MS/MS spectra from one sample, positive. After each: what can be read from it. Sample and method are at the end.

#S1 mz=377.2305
81.070 4 C6H9+
95.086 4 C7H11+
105.070 5 C8H9+
107.086 5 C8H11+
109.101 5 C8H13+
119.086 6 C9H11+
121.101 7
123.081 17
163.113 5 C11H15O+
209.115 93 C10H18NaO3+
309.144 8
341.209 10
359.220 28 C20H32NaO4+ (H2O lost)
377.231 100 C20H34NaO5+ precursor
Annotation: Ion formula probably C20H34NaO5+. Estimated probability 0.85. Elutes at 9.0 min.

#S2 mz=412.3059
91.054 17 C7H7+
93.070 16 C7H9+
95.086 25 C7H11+
97.065 29 C6H9O+
99.044 33 C5H7O2+
101.060 23 C5H9O2+
107.086 21 C8H11+
109.101 22 C8H13+
121.101 27
123.081 100
124.084 43
131.071 15 C6H11O3+
137.096 25
139.076 21 C8H11O2+
Annotation: C23H42NO5+; most likely C23H38O5 as [M+NH4]+. No structure assigned. Estimated probability 0.86. Elutes at 9.2 min.

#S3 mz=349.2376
107.086 8 C8H11+
119.086 8 C9H11+
121.101 19
123.081 8
145.101 12 C11H13+
149.096 11 C10H13O+
163.112 79 C11H15O+
213.128 9
215.107 14
227.143 11
229.159 12 C16H21O+
271.170 31 C18H23O2+ (C3H10O2 lost)
331.191 100
349.238 14 C21H33O4+ precursor
Annotation: Composition C21H33O4+; not identified further. Estimated probability 1.00. Elutes at 9.2 min.

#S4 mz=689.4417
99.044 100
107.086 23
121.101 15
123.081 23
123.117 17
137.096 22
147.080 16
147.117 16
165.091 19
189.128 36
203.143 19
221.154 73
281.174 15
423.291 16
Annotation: Candidate ion formulas, none certain: C43H61O7+ 0.73. Top candidate: [M+H]+ of C43H60O7. Assuming C43H61O7+: assigned ions: 423.291 C28H39O3+, 221.154 C14H21O2+, 203.143 C14H19O+, 189.128 C13H17O+, 165.091 C10H13O2+, 147.117 C11H15+, 147.080 C10H11O+, 123.117 C9H15+, 107.086 C8H11+, 99.044 C5H7O2+. Elutes at 9.4 min.

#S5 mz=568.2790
81.070 23 C6H9+
93.070 24 C7H9+
107.086 18 C8H11+
121.101 26
131.086 18 C10H11+
133.101 17
135.117 52 C10H15+
147.117 17 C11H15+
149.133 38 C11H17+
159.117 21
173.133 18 C13H17+
215.180 98 C16H23+
233.190 100 C16H25O+
325.238 17 C19H33O4+
Annotation: A weak lead: SQMG 16:3, C25H42O11S, [M+NH4]+. Estimated probability 0.73. Elutes at 9.4 min.

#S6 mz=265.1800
79.054 12 C6H7+
81.070 10 C6H9+
91.054 12 C7H7+
93.070 11 C7H9+
117.070 11 C9H9+
123.080 15
131.086 8 C10H11+
133.101 10
135.080 13 C9H11O+
149.096 51 C10H13O+
149.132 9 C11H17+
159.117 17
161.096 18 C11H13O+
177.128 100 C12H17O+ (C4H8O2 lost)
Annotation: Composition C16H25O3+; not identified further. A better scan would help confirm this. Estimated probability 0.98. Elutes at 9.5 min.

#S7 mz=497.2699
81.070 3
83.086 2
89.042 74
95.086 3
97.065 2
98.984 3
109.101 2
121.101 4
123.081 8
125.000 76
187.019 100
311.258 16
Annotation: Candidate ion formulas, none certain: C28H42NaO4S+ 0.09. Elutes at 9.6 min.

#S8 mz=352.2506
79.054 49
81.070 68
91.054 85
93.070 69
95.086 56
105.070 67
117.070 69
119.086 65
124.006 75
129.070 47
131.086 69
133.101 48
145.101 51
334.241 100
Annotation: Small ions: 145.101 C11H13+, 131.086 C10H11+, 129.070 C10H9+, 119.086 C9H11+, 117.070 C9H9+, 105.070 C8H9+, 95.086 C7H11+, 93.070 C7H9+, 91.054 C7H7+, 81.070 C6H9+, 79.054 C6H7+. Commonly read as 91.054 (benzyl or tropylium), though other structures fit. Elutes at 9.6 min.

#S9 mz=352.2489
79.054 34 C6H7+
81.070 50 C6H9+
91.054 58 C7H7+
93.070 48 C7H9+
95.086 46 C7H11+
105.070 49 C8H9+
117.070 45 C9H9+
119.086 46 C9H11+
124.006 72
129.070 33 C10H9+
131.086 51 C10H11+
133.101 34
145.101 36 C11H13+
334.241 100
Annotation: Ion formula probably C20H34NO4+. Another ion of the same compound would help confirm this. Estimated probability 0.71. Elutes at 9.6 min.

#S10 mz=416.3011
121.101 15
123.080 6
139.112 8 C9H15O+
149.096 9 C10H13O+
151.112 14 C10H15O+
181.122 100 C11H17O2+
187.133 7 C10H19O3+
219.175 14 C15H23O+
267.159 6
291.196 17
317.212 13 C20H29O3+ (C2H13NO3 lost)
323.222 15 C19H31O4+ (C3H11NO2 lost)
335.222 23 C20H31O4+ (C2H11NO2 lost)
349.238 7 C21H33O4+ (CH9NO2 lost)
Annotation: C22H42NO6+; most likely C22H38O6 as [M+NH4]+. No structure assigned. A better scan would help confirm this. Estimated probability 0.87. Elutes at 9.7 min.

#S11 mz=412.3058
93.070 18 C7H9+
95.086 22 C7H11+
99.044 100 C5H7O2+
101.060 33 C5H9O2+
109.101 21 C8H13+
119.086 19 C9H11+
121.101 35
123.081 77
124.084 23
129.055 17 C6H9O3+
131.070 90 C6H11O3+
131.085 17 C10H11+
137.096 22
149.096 26 C10H13O+
Annotation: C23H42NO5+; most likely C23H38O5 as [M+NH4]+. No structure assigned. Estimated probability 0.86. Elutes at 9.7 min.

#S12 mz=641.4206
107.086 66 C8H11+
119.086 74 C9H11+
121.101 73
133.101 53
145.101 62 C11H13+
149.096 54 C10H13O+
157.101 77 C12H13+
165.091 72 C10H13O2+
171.117 55 C13H15+
203.143 83 C14H19O+
215.143 70 C15H19O+
221.154 90 C14H21O2+
549.358 100 C35H49O5+ (C7H8 lost)
641.422 86 C42H57O5+ precursor
Annotation: Composition C42H57O5+; not identified further. Likely class: Prenol lipids. Estimated probability 0.95. Elutes at 9.9 min.
Possible structures for C42H58O6 [M+H-H2O]+ (probability): Fucoxanthin, CC(=O)OC1CC(C)(C)C(=C=CC(C)=CC=CC(C)=CC=CC=C(C)C=CC=C(C)C(=O)CC23OC2(C)CC(O)CC3(C)C)C(C)(O)C1, p=0.23; none of these, p=0.77

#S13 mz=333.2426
91.054 29 C7H7+
93.070 28 C7H9+
101.060 71 C5H9O2+
105.070 30 C8H9+
117.070 30 C9H9+
119.086 46 C9H11+
123.081 33
129.055 49 C6H9O3+
131.086 32 C10H11+
133.101 33
189.164 67 C14H21+
283.206 25 C20H27O+ (CH6O2 lost)
301.216 36 C20H29O2+ (CH4O lost)
315.197 100
Annotation: Composition C21H33O3+; not identified further. Estimated probability 1.00. Elutes at 10.0 min.

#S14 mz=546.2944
81.070 9 C6H9+
83.086 4
85.101 8 C6H13+
95.086 17 C7H11+
97.101 6 C7H13+
109.101 11 C8H13+
111.117 5 C8H15+
123.117 7 C9H15+
137.133 4
191.001 3
211.206 24 C14H27O+
229.216 6 C14H29O2+
285.243 100 C17H33O3+
303.253 13 C17H35O4+
Annotation: A weak lead: SQMG 14:0, C23H44O11S, [M+NH4]+. Estimated probability 0.67. Elutes at 10.0 min.

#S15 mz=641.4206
107.086 61 C8H11+
115.087 75
119.086 63 C9H11+
121.101 76
123.080 70
145.101 54 C11H13+
149.096 56 C10H13O+
157.101 75 C12H13+
165.091 71 C10H13O2+
203.143 70 C14H19O+
215.143 57 C15H19O+
221.154 87 C14H21O2+
549.357 100 C35H49O5+ (C7H8 lost)
641.419 92 C42H57O5+ precursor
Annotation: Composition C42H57O5+; not identified further. Likely class: Prenol lipids. Estimated probability 0.95. Elutes at 10.0 min.
Possible structures for C42H58O6 [M+H-H2O]+ (probability): Fucoxanthin, CC(=O)OC1CC(C)(C)C(=C=CC(C)=CC=CC(C)=CC=CC=C(C)C=CC=C(C)C(=O)CC23OC2(C)CC(O)CC3(C)C)C(C)(O)C1, p=0.23; none of these, p=0.77

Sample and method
Source: Pseudo-nitzschia cuspidata
Instrument: Q Exactive
Study design: Cultures of the diatom Pseudo-nitzschia cuspidata treated with jasmonic acid were analysed by LC-MS on a Q Exactive, alongside domoic acid and related standards, blanks and QC runs.
This injection: method: Q Exactive; treatment: jasmonic acid
Data set: 220420 PcuspJA EnvMetabOrbi
